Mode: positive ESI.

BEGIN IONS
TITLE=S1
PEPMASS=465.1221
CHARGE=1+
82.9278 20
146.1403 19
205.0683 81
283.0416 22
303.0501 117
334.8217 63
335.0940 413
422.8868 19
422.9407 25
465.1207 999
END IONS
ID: Candidate ion formulas, none certain: C22H25O9S+ (63% of fragment height). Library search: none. RT = 136 s

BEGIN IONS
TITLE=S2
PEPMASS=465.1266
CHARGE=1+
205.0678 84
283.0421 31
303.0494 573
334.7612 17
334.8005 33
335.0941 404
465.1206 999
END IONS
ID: Candidate ion formulas, none certain: C20H25N4O5S2+ (73% of fragment height). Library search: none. RT = 132 s

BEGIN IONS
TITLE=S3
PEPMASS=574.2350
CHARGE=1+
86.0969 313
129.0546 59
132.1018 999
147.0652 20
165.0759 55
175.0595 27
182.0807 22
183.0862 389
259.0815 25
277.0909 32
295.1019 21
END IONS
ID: Candidate ion formulas, none certain: C22H40NO16+ (100% of fragment height). Assuming C22H40NO16+: main product ions: 183.0862 C6H15O6+, 165.0759 C6H13O5+, 129.0546 C6H9O3+. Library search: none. RT = 142 s

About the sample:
Species: Euonymus atropurpureus
Acquired on: Orbitrap Fusion
Sample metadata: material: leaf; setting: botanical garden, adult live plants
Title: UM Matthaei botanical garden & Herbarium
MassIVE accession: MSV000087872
